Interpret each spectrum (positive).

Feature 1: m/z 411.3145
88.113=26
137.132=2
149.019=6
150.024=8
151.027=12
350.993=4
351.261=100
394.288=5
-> Small ions: 88.113 C5H14N+. Tentative formulas, best first: C22H43N4OS+ (69% of fragment height). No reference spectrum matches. Elutes at 4.2 min.

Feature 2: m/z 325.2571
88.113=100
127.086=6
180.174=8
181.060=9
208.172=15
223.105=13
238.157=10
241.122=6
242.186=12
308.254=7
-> Small ions: 88.113 C5H14N+. No confident formula. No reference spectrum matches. Elutes at 4.3 min.

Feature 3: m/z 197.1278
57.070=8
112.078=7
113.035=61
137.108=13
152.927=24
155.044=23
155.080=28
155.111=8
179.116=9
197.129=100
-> Best ion formula, uncertain: C10H17N2O2+. This ion alone may not settle the call. Elutes at 4.4 min.

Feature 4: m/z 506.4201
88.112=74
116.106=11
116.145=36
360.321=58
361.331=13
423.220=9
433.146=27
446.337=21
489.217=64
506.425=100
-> Small ions: 88.112 C5H14N+. No confident formula. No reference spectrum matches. Elutes at 4.5 min.

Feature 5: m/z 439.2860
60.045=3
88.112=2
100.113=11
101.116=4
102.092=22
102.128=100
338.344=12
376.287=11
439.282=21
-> Small ions: 102.128 C6H16N+, 102.092 C5H12NO+. No confident formula. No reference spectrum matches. Elutes at 4.5 min.

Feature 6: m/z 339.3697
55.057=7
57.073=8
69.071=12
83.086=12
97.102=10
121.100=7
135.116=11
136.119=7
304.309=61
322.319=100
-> Small ions: 97.102 C7H13+, 83.086 C6H11+. No confident formula. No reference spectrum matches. Elutes at 4.5 min.

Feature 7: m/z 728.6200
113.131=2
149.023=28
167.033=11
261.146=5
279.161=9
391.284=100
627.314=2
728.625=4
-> Tentative formulas, best first: C46H82NO5+ (79% of fragment height). The first would be C46H78O5 as [M+NH4]+. If C46H82NO5+: fragment formulas: 391.284 C24H39O4+, 279.161 C16H23O4+, 167.033 C8H7O4+, 149.023 C8H5O3+. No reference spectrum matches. Elutes at 4.5 min.

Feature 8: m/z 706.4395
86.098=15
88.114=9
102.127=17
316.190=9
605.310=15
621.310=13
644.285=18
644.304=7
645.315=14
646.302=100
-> Small ions: 102.127 C6H16N+, 86.098 C5H12N+. No confident formula. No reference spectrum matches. Elutes at 4.6 min.

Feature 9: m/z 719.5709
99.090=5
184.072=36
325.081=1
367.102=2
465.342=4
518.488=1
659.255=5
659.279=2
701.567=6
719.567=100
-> C39H80N2O7P+; most likely C39H79N2O7P as [M+H]+. No structure assigned. Confidence 0.87. Elutes at 4.7 min.
Peak assignments: m/z 184.072 C5H15NO4P+ | m/z 465.342 C23H50N2O5P+ | m/z 719.567 C39H80N2O7P+ (precursor)

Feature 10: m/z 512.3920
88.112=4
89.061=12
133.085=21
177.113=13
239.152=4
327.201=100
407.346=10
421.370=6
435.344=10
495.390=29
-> Best ion formula, uncertain: C29H54NO6+. This scan alone may not settle the call. Elutes at 5.1 min.

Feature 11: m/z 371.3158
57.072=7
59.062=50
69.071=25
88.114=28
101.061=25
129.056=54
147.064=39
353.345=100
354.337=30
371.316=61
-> Best ion formula, uncertain: C22H43O4+. This spectrum alone may not be enough to confirm it. Elutes at 5.1 min.

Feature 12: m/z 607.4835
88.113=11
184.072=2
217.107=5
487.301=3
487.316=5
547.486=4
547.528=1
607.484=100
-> Best ion formula, uncertain: C32H68N2O6P+. Elutes at 5.3 min.

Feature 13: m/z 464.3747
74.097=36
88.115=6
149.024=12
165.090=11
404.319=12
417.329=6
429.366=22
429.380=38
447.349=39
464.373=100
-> Best ion formula, uncertain: C28H50NO4+. Confidence 0.54. Elutes at 5.3 min.
Peak assignments: m/z 74.097 C4H12N+ | m/z 149.024 C8H5O3+ | m/z 165.090 C10H13O2+ | m/z 404.319 C25H42NO3+ (loss of C3H8O) | m/z 447.349 C28H47O4+ (loss of NH3) | m/z 464.373 C28H50NO4+ (precursor)

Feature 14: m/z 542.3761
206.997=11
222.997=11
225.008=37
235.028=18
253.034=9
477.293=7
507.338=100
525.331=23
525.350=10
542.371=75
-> Losses from the precursor: NH3 to 525.350, H2O + NH3 to 507.338. No confident formula. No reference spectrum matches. Elutes at 5.5 min.

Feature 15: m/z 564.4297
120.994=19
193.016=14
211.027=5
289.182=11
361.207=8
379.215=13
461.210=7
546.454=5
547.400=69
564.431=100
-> [M+NH4]+ of C30H58O6S; a weak lead is Propanoic acid, 3,3'-sulfonylbis-, didodecyl ester, CCCCCCCCCCCCOC(=O)CCS(=O)(=O)CCC(=O)OCCCCCCCCCCCC or something close to it. Confidence 0.58. Elutes at 5.9 min.
Candidates for C30H58O6S [M+NH4]+, with the chance of each: Propanoic acid, 3,3'-sulfonylbis-, didodecyl ester, CCCCCCCCCCCCOC(=O)CCS(=O)(=O)CCC(=O)OCCCCCCCCCCCC (0.58) | something else (0.42)
Peak assignments: m/z 120.994 C3H5O3S+ | m/z 193.016 C6H9O5S+ | m/z 211.027 C6H11O6S+ | m/z 379.215 C18H35O6S+ | m/z 547.400 C30H59O6S+ (loss of NH3) | m/z 564.431 C30H62NO6S+ (precursor)

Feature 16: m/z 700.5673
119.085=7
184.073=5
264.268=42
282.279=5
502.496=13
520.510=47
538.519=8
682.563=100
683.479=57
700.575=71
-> Best ion formula, uncertain: C40H78NO8+. This scan alone may not settle the call. Confidence 0.70. Elutes at 6.1 min.
Peak assignments: m/z 119.085 C9H11+ | m/z 264.268 C18H34N+ | m/z 282.279 C18H36NO+ | m/z 502.496 C34H64NO+ | m/z 520.510 C34H66NO2+ | m/z 538.519 C34H68NO3+ | m/z 682.563 C40H76NO7+ (loss of H2O) | m/z 700.575 C40H78NO8+ (precursor)

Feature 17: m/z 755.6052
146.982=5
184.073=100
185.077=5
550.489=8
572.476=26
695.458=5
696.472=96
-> C43H84N2O6P+; most likely C43H83N2O6P as [M+H]+. No structure assigned. Elutes at 6.1 min.

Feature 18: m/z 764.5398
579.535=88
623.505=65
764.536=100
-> No confident formula. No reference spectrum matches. Elutes at 6.2 min.

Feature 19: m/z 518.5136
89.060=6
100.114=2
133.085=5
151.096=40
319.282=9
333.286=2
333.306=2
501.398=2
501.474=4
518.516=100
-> C31H68NO4+; most likely C31H64O4 as [M+NH4]+. No structure assigned. Confidence 0.71. Elutes at 7.4 min.
Candidates for C31H64O4 [M+NH4]+, with the chance of each: 2-[2-(2-pentacosoxyethoxy)ethoxy]ethanol, CCCCCCCCCCCCCCCCCCCCCCCCCOCCOCCOCCO (0.39) | 1-[2-[2-(2-dodecoxyethoxy)ethoxy]ethoxy]tridecane, CCCCCCCCCCCCCOCCOCCOCCOCCCCCCCCCCCC (0.19) | something else (0.42)
Peak assignments: m/z 151.096 C6H15O4+ | m/z 518.516 C31H68NO4+ (precursor)

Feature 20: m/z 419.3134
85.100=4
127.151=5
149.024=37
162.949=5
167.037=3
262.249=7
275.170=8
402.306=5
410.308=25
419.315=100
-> Best ion formula, uncertain: C26H43O4+. This ion alone may not settle the call. Elutes at 7.6 min.

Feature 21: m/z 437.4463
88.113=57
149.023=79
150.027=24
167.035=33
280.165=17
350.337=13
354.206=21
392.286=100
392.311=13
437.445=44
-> Small ions: 88.113 C5H14N+. No confident formula. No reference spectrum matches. Elutes at 7.6 min.

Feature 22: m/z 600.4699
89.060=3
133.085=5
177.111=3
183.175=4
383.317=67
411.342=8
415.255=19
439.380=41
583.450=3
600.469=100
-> Best ion formula, uncertain: C30H66NO10+. This scan alone may not settle the call. Elutes at 7.7 min.

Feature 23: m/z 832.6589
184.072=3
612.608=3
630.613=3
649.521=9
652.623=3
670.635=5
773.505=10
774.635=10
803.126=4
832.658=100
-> Likely the lipid HexCer 42:2;O2 (C48H91NO8, [M+Na]+). This ion alone may not settle the call. Confidence 0.71. Elutes at 7.8 min.
Peak assignments: m/z 630.613 C40H81NNaO2+ | m/z 652.623 C41H82NO4+ | m/z 670.635 C41H84NO5+ | m/z 832.658 C48H91NNaO8+ (precursor)

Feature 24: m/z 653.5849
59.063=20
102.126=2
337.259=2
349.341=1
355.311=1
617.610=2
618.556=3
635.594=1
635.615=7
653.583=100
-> Composition C39H77N2O5+; not identified further. This ion alone may not settle the call. Elutes at 8.0 min.

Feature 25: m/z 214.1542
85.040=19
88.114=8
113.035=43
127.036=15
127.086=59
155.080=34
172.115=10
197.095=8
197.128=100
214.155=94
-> Best ion formula, uncertain: C10H20N3O2+. Confidence 0.74. Elutes at 8.0 min.
Peak assignments: m/z 85.040 C3H5N2O+ | m/z 113.035 C4H5N2O2+ | m/z 127.086 C6H11N2O+ (loss of C4H9NO) | m/z 197.128 C10H17N2O2+ (loss of NH3) | m/z 214.155 C10H20N3O2+ (precursor)

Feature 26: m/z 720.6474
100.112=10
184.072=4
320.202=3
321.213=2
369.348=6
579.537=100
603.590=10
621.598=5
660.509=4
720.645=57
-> Best ion formula, uncertain: C45H86NO5+. This scan alone may not settle the call. Confidence 0.74. Elutes at 8.1 min.
Candidates for C45H85NO5 [M+H]+, with the chance of each: CCCCCCCCC=CCCCCCCCC(=O)OCC(COCCN(CC)CC)OC(=O)CCCCCCCC=CCCCCCCCC (0.16) | something else (0.84)
Peak assignments: m/z 100.112 C6H14N+ | m/z 579.537 C37H71O4+ | m/z 603.590 C44H75+ | m/z 621.598 C44H77O+ (loss of CH9NO4) | m/z 720.645 C45H86NO5+ (precursor)

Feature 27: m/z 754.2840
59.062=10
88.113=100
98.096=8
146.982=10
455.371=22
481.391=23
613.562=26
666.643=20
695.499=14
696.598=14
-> Small ions: 98.096 C6H12N+, 88.113 C5H14N+, 59.062 C2H7N2+. No confident formula. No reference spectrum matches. Elutes at 8.1 min.

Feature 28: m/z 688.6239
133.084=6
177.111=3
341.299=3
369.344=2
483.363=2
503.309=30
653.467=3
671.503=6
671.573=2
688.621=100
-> Composition C42H83NNaO4+; not identified further. This ion alone may not settle the call. Elutes at 8.2 min.

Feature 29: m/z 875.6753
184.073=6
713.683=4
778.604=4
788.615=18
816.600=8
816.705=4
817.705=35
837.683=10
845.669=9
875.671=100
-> Losses from the precursor: CH2O to 845.669, C3H9N to 816.600. No confident formula. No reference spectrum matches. Elutes at 8.4 min.

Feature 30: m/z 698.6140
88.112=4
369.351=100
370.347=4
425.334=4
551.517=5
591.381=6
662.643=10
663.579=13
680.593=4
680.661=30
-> C45H80NO4+; most likely C45H76O4 as [M+NH4]+. No structure assigned. This scan alone may not settle the call. Confidence 0.79. Elutes at 8.6 min.
Peak assignments: m/z 369.351 C27H45+ | m/z 551.517 C39H67O+

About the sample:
Source: Rattus norvegicus
Time: 14 week of age
Treatment: untrained control
Method: RP LC-QTOF
Strain: high capacity runner (HCR)
Material: plasma
Sex: Male
Title: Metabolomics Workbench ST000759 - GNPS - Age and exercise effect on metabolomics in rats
